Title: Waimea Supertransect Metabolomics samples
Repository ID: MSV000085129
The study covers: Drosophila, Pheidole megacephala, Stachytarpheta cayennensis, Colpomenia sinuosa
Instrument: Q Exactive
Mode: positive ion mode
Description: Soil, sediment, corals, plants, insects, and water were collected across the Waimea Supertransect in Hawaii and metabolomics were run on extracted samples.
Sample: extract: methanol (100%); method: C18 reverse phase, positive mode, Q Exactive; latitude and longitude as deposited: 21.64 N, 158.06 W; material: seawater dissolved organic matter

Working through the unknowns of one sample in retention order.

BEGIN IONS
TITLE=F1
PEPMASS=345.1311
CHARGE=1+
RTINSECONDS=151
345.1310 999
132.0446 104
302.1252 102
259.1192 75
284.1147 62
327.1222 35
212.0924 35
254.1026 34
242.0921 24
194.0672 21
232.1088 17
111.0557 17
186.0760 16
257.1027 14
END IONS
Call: Best ion formula, uncertain: C15H17N6O4+.
Fragment ions: 111.0557: C5H7N2O+; 132.0446: C8H6NO+; 186.0760: C8H12NO4+ loss of C7H5N5; 194.0672: C7H8N5O2+ loss of C8H9NO2; 212.0924: C10H14NO4+ loss of C5H3N5; 232.1088: C12H14N3O2+ loss of C3H3N3O2; 242.0921: C11H10N6O+•; 254.1026: C10H14N4O4+•; 259.1192: C13H15N4O2+ loss of C2H2N2O2; 284.1147: C14H14N5O2+ loss of CH3NO2; 302.1252: C14H16N5O3+ loss of HNCO; 327.1222: C15H15N6O3+ loss of H2O; 345.1310: C15H17N6O4+ (precursor)

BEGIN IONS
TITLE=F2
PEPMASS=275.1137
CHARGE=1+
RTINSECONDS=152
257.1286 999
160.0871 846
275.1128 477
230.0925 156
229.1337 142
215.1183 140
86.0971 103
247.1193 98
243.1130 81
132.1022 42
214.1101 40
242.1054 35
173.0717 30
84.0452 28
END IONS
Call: Neutral losses: CH3NO to 230.0925. Low-mass fragments fit 160.0871 C9H10N3+, 86.0971 C5H12N+. No confident formula. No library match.

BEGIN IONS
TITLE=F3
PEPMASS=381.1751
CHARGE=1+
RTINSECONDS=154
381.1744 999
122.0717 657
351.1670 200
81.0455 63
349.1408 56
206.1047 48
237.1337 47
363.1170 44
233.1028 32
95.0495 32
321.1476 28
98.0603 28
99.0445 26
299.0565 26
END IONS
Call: Neutral losses: CH2O to 351.1670. Low-mass fragments fit 122.0717 C6H8N3+, 81.0455 C4H5N2+. No confident formula. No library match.

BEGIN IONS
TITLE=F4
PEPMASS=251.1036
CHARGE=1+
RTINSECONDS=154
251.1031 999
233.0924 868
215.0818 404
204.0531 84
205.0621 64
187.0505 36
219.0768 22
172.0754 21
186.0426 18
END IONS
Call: Ion C12H15N2O4+, likely [M+H]+ of C12H14N2O4; structure open.
Fragment ions: 187.0505: C10H7N2O2+ loss of C2H8O2; 205.0621: C10H9N2O3+ loss of C2H6O; 215.0818: C12H11N2O2+ loss of 2 H2O; 233.0924: C12H13N2O3+ loss of H2O; 251.1031: C12H15N2O4+ (precursor)

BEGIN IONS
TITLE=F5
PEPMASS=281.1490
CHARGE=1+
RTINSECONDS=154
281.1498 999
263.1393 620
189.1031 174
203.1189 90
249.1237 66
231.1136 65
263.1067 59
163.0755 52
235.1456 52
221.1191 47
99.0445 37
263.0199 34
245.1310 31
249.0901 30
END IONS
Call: The ion is C14H21N2O4+. A better scan would help confirm this.
Fragment ions: 99.0445: C5H7O2+ loss of C9H14N2O2; 163.0755: C10H11O2+ loss of C4H10N2O2; 189.1031: C11H13N2O+ loss of C3H8O3; 203.1189: C12H15N2O+ loss of C2H6O3; 221.1191: C13H17O3+ loss of CH4N2O; 231.1136: C13H15N2O2+ loss of CH6O2; 235.1456: C13H19N2O2+ loss of CH2O2; 249.1237: C13H17N2O3+ loss of CH4O; 263.1393: C14H19N2O3+ loss of H2O; 281.1498: C14H21N2O4+ (precursor)

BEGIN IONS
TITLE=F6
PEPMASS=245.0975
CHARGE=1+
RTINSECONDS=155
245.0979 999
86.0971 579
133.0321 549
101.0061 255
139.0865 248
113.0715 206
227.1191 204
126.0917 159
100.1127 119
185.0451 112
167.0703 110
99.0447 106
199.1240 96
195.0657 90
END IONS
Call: Low-mass fragments fit 126.0917 C7H12NO+, 113.0715 C5H9N2O+, 100.1127 C6H14N+, 99.0447 C5H7O2+, 86.0971 C5H12N+. No confident formula. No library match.

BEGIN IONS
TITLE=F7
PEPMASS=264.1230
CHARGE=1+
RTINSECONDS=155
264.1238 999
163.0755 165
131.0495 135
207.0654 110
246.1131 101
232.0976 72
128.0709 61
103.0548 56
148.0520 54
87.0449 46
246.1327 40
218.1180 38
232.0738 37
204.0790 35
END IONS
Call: Best ion formula, uncertain: C14H18NO4+. The call may need more than this one scan.
Fragment ions: 87.0449: C4H7O2+ loss of C10H11NO2; 103.0548: C8H7+ loss of C6H11NO4; 128.0709: C6H10NO2+ loss of C8H8O2; 131.0495: C9H7O+ loss of C5H11NO3; 148.0520: C9H8O2+•; 163.0755: C10H11O2+ loss of C4H7NO2; 204.0790: C12H12O3+•; 207.0654: C11H11O4+ loss of C3H7N; 218.1180: C13H16NO2+ loss of CH2O2; 232.0738: C13H12O4+•; 232.0976: C13H14NO3+ loss of CH4O; 246.1131: C14H16NO3+ loss of H2O; 264.1238: C14H18NO4+ (precursor)

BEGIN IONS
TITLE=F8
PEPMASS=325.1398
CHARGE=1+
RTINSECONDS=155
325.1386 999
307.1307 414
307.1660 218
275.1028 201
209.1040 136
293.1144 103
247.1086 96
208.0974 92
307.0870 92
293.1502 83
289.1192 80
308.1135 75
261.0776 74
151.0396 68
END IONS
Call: Neutral losses: NH3 to 308.1135, H2O to 307.1307, CH4O to 293.1144, 2 H2O to 289.1192. No confident formula. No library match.

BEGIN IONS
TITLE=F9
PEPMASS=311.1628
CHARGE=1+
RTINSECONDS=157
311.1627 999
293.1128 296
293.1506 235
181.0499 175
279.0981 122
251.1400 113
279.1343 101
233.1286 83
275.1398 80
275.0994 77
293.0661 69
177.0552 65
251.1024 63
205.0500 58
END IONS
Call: No confident formula. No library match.

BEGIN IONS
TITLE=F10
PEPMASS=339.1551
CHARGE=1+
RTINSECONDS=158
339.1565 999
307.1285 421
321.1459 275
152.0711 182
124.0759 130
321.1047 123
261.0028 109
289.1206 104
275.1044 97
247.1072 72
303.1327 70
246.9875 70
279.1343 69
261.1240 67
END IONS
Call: The ion is C16H23N2O6+.
Fragment ions: 124.0759: C7H10NO+; 152.0711: C8H10NO2+ loss of C8H13NO4; 261.1240: C14H17N2O3+ loss of C2H6O3; 275.1044: C14H15N2O4+ loss of C2H8O2; 279.1343: C14H19N2O4+ loss of C2H4O2; 289.1206: C15H17N2O4+ loss of CH6O2; 321.1459: C16H21N2O5+ loss of H2O; 339.1565: C16H23N2O6+ (precursor)

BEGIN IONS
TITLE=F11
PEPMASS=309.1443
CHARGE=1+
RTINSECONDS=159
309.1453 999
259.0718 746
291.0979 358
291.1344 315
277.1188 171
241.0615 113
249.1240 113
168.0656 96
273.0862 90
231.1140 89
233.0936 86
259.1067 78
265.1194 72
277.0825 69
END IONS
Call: The ion is C15H21N2O5+.

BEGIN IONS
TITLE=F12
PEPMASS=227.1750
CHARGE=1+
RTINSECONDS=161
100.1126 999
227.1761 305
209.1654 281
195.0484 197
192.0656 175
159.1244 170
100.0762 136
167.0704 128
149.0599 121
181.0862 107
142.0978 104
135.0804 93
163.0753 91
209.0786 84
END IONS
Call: Best ion formula, uncertain: C12H23N2O2+.
Fragment ions: 100.0762: C5H10NO+ loss of C7H13NO; 100.1126: C6H14N+ loss of C6H9NO2; 135.0804: C9H11O+ loss of C3H12N2O; 209.1654: C12H21N2O+ loss of H2O; 227.1761: C12H23N2O2+ (precursor)

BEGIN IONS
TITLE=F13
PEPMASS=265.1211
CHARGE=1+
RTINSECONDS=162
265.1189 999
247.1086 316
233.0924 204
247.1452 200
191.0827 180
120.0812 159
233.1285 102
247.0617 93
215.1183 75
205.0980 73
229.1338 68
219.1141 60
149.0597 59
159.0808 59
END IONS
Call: Low-mass fragments fit 120.0812 C8H10N+. No confident formula. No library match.

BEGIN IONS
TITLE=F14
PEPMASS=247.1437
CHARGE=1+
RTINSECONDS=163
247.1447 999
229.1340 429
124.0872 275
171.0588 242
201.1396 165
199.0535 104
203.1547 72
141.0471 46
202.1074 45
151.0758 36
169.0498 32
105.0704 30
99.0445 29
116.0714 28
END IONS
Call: The ion is C14H19N2O2+. A better scan would help confirm this.

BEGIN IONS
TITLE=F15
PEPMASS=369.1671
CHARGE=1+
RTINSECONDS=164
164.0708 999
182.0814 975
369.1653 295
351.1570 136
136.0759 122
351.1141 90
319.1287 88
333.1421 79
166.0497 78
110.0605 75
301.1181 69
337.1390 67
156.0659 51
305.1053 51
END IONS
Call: Neutral losses: H2O to 351.1570. Low-mass fragments fit 110.0605 C6H8NO+. No confident formula. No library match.

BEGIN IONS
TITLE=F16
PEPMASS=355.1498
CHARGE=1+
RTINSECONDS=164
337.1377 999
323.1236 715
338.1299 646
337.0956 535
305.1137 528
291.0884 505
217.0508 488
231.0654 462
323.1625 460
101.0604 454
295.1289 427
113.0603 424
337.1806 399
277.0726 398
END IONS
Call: Best ion formula, uncertain: C16H23N2O7+. Another ion of the same compound would help confirm this.
Fragment ions: 101.0604: C5H9O2+; 113.0603: C6H9O2+; 231.0654: C13H11O4+ loss of C3H12N2O3; 277.0726: C14H13O6+ loss of C2H10N2O; 291.0884: C15H15O6+ loss of CH8N2O; 295.1289: C14H19N2O5+ loss of C2H4O2; 305.1137: C15H17N2O5+ loss of CH6O2; 323.1236: C15H19N2O6+ loss of CH4O

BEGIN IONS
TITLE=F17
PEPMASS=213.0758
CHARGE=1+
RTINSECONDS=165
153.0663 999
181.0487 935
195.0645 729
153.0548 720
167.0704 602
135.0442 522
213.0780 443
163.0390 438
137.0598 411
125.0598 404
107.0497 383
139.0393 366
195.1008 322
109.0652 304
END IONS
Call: Ion C10H13O5+, likely [M+H]+ of C10H12O5; structure open.
Fragment ions: 107.0497: C7H7O+ loss of C3H6O4; 109.0652: C7H9O+ loss of C3H4O4; 125.0598: C7H9O2+ loss of C3H4O3; 135.0442: C8H7O2+ loss of C2H6O3; 137.0598: C8H9O2+ loss of C2H4O3; 139.0393: C7H7O3+ loss of C3H6O2; 153.0548: C8H9O3+ loss of C2H4O2; 163.0390: C9H7O3+ loss of CH6O2; 167.0704: C9H11O3+ loss of CH2O2; 213.0780: C10H13O5+ (precursor)

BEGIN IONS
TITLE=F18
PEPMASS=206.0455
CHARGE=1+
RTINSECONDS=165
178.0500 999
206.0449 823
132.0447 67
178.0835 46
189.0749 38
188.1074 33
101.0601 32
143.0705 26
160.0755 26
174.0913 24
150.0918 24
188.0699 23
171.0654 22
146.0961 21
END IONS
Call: Formula candidates: C10H8NO4+ (38% of fragment height). If right, neutral C10H7NO4, [M+H]+. If C10H8NO4+: main product ions: 178.0500 C9H8NO3+, 132.0447 C8H6NO+. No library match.

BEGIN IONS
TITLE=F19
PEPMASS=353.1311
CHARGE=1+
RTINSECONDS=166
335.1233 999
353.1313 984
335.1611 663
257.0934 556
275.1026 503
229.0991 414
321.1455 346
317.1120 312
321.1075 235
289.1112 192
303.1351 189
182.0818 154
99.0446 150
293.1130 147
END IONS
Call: Neutral losses: 2 H2O to 317.1120. Low-mass fragments fit 99.0446 C5H7O2+. No confident formula. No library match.

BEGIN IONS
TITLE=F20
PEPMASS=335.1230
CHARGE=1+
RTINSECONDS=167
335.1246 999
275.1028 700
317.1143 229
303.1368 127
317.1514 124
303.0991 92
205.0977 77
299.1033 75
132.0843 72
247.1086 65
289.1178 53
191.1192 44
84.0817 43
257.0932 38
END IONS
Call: Best ion formula, uncertain: C16H19N2O6+. Another ion of the same compound would help confirm this.
Fragment ions: 84.0817: C5H10N+; 191.1192: C11H15N2O+ loss of C5H4O5; 205.0977: C11H13N2O2+ loss of C5H6O4; 247.1086: C13H15N2O3+ loss of C3H4O3; 257.0932: C14H13N2O3+ loss of C2H6O3; 275.1028: C14H15N2O4+ loss of C2H4O2; 299.1033: C16H15N2O4+ loss of 2 H2O; 303.0991: C15H15N2O5+ loss of CH4O; 317.1143: C16H17N2O5+ loss of H2O; 335.1246: C16H19N2O6+ (precursor)

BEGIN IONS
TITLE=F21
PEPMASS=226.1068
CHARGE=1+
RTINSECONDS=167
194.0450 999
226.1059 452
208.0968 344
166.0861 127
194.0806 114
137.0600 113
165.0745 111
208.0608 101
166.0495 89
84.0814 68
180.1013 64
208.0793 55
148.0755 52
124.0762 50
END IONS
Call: The ion is C11H16NO4+. A better scan would help confirm this.

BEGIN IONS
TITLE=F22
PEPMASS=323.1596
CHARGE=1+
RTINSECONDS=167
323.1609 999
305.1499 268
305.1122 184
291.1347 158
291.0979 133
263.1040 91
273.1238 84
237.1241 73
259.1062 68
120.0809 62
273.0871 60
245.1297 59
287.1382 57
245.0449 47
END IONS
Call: Best ion formula, uncertain: C16H23N2O5+.
Fragment ions: 120.0809: C8H10N+; 237.1241: C12H17N2O3+ loss of C4H6O2; 245.1297: C14H17N2O2+ loss of C2H6O3; 263.1040: C13H15N2O4+ loss of C3H8O; 273.1238: C15H17N2O3+ loss of CH6O2; 291.1347: C15H19N2O4+ loss of CH4O; 305.1499: C16H21N2O4+ loss of H2O; 323.1609: C16H23N2O5+ (precursor)

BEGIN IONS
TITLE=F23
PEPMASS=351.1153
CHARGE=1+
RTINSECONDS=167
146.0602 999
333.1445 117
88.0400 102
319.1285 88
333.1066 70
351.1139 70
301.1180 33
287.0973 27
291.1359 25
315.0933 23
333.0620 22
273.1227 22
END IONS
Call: Low-mass fragments fit 88.0400 C3H6NO2+. Formula candidates: C14H20N2NaO7+ (66% of fragment height); C20H19N2O2S+ (62% of fragment height). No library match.

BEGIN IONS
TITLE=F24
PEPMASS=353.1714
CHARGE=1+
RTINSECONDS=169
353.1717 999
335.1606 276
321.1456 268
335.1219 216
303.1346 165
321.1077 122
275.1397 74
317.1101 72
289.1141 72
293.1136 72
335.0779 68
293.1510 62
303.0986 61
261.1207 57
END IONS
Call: Best ion formula, uncertain: C17H25N2O6+. A better scan would help confirm this.
Fragment ions: 275.1397: C15H19N2O3+ loss of C2H6O3; 293.1136: C14H17N2O5+ loss of C3H8O; 293.1510: C15H21N2O4+ loss of C2H4O2; 303.1346: C16H19N2O4+ loss of CH6O2; 321.1456: C16H21N2O5+ loss of CH4O; 335.1606: C17H23N2O5+ loss of H2O; 353.1717: C17H25N2O6+ (precursor)

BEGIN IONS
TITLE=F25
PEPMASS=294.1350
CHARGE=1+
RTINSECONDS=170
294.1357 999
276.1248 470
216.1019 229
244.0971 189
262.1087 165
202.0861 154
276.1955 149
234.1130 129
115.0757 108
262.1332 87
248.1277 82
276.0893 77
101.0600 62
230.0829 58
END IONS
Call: Best ion formula, uncertain: C15H20NO5+.
Fragment ions: 101.0600: C5H9O2+ loss of C10H11NO3; 115.0757: C6H11O2+ loss of C9H9NO3; 202.0861: C12H12NO2+ loss of C3H8O3; 216.1019: C13H14NO2+ loss of C2H6O3; 230.0829: C13H12NO3+ loss of C2H8O2; 234.1130: C13H16NO3+ loss of C2H4O2; 244.0971: C14H14NO3+ loss of CH6O2; 262.1087: C14H16NO4+ loss of CH4O; 276.1248: C15H18NO4+ loss of H2O; 294.1357: C15H20NO5+ (precursor)

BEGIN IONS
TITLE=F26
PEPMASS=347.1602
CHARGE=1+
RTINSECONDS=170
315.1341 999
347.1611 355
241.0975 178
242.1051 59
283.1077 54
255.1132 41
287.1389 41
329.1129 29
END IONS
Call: Tentatively COc1cc(-c2nc3c(n2O)C(=O)CC(C)(C)C3)cc(OC)c1OC or a related isomer (C18H22N2O5, [M+H]+).
Fragment ions: 241.0975: C14H13N2O2+ loss of C4H10O3; 255.1132: C15H15N2O2+ loss of C3H8O3; 283.1077: C16H15N2O3+ loss of C2H8O2; 287.1389: C16H19N2O3+ loss of C2H4O2; 315.1341: C17H19N2O4+ loss of CH4O; 347.1611: C18H23N2O5+ (precursor)

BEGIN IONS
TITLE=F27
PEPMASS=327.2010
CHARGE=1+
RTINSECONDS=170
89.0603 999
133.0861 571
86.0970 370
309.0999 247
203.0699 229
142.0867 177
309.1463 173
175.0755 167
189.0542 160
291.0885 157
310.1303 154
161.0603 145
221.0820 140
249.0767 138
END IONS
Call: Low-mass fragments fit 142.0867 C7H12NO2+, 89.0603 C4H9O2+, 86.0970 C5H12N+. No confident formula. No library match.

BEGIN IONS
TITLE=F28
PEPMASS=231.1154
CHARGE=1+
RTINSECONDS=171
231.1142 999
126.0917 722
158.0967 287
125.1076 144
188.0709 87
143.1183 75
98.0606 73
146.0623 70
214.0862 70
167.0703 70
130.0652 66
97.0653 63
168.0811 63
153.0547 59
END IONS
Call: Low-mass fragments fit 143.1183 C7H15N2O+, 125.1076 C7H13N2+, 98.0606 C5H8NO+, 97.0653 C6H9O+. No confident formula. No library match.

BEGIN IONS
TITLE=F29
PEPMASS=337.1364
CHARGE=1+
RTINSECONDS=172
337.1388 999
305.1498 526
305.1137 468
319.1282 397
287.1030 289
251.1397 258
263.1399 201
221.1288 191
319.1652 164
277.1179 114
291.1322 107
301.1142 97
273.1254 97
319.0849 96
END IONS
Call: Probably not a sample metabolite as such: calcium adduct ion, CaC8H26N4O6Na+.
